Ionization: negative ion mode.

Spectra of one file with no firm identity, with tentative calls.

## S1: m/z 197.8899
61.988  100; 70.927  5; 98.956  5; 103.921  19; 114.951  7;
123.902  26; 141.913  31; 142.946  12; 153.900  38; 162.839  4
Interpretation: Reads as inorganic or metal-containing ion. Estimated probability 0.80.

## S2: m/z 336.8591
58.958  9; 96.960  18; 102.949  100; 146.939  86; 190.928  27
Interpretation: Reads as inorganic or metal-containing ion. Estimated probability 0.80.

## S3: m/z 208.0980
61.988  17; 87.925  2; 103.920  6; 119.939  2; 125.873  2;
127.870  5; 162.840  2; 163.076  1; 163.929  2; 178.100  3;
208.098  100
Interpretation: Ion formula probably C11H14NO3-.

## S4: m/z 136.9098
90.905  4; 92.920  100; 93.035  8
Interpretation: Losses from the precursor: CO2 to 92.920. No confident formula. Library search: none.

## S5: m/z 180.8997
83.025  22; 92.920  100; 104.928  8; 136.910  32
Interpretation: Reads as inorganic or metal-containing ion. Estimated probability 0.80.

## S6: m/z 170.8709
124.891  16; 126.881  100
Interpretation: Reads as inorganic or metal-containing ion. Estimated probability 0.80.

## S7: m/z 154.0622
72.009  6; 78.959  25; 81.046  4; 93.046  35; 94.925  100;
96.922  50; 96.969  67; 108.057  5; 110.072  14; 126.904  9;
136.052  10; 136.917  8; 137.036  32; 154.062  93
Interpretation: Ion formula C6H8N3O2-; adduct and structure open.

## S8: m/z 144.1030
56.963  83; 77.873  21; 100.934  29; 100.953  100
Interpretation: Ion formula C7H14NO2-; adduct and structure open. Much of the strong signal is not assigned to this ion.

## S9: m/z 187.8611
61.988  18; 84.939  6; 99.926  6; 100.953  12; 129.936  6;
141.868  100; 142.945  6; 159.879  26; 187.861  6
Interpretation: Reads as inorganic or metal-containing ion. Estimated probability 0.80.

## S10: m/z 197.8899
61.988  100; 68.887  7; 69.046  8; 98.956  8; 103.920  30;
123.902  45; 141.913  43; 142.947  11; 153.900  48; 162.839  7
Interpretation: Reads as inorganic or metal-containing ion. Estimated probability 0.80.

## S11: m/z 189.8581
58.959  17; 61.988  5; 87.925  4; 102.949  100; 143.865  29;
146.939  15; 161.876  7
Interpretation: Reads as inorganic or metal-containing ion. Estimated probability 0.80.

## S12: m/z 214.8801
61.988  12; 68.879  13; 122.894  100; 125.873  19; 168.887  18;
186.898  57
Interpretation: Reads as inorganic or metal-containing ion. Estimated probability 0.80.

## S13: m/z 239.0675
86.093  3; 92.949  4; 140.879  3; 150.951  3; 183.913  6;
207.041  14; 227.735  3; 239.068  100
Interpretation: C10H11N2O5-; most likely C10H12N2O5 as [M-H]-. No structure assigned.

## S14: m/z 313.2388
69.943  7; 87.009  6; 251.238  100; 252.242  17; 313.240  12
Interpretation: C18H33O4-; most likely C18H34O4 as [M-H]-. No structure assigned. Estimated probability 0.83.
Peak assignments: m/z 313.240 C18H33O4- precursor; m/z 251.238 C17H31O-; m/z 87.009 C3H3O3-
Ranked candidates for C18H34O4 [M-H]-: Octadecanedioic acid, O=C(O)CCCCCCCCCCCCCCCCC(=O)O 13%; other 87%

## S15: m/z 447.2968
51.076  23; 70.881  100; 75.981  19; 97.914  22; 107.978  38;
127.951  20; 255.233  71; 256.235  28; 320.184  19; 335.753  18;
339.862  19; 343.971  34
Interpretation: Ion formula probably C23H43O8-.

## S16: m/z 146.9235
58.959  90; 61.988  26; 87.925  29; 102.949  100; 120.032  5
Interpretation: Reads as inorganic or metal-containing ion. Estimated probability 0.80.

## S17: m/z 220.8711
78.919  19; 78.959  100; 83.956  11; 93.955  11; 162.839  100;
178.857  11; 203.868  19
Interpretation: Reads as inorganic or metal-containing ion. Estimated probability 0.80.

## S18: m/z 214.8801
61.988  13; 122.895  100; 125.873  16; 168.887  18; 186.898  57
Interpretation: Reads as inorganic or metal-containing ion. Estimated probability 0.80.

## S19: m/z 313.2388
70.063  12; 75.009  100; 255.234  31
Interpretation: C18H33O4-; most likely C18H34O4 as [M-H]-. No structure assigned. Estimated probability 0.74.
Peak assignments: m/z 75.009 C2H3O3-
Ranked candidates for C18H34O4 [M-H]-: 2-hexadecanoyloxyacetic acid, CCCCCCCCCCCCCCCC(=O)OCC(=O)O 14%; other 86%

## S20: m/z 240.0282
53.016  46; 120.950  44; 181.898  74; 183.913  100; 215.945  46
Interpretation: Reads as inorganic or metal-containing ion. Estimated probability 0.65.

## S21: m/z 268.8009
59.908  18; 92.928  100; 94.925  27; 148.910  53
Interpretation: Reads as inorganic or metal-containing ion. Estimated probability 0.80.

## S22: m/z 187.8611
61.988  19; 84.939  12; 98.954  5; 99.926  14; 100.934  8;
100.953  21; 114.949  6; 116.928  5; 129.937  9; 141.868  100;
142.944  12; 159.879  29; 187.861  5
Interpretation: Reads as inorganic or metal-containing ion. Estimated probability 0.80.
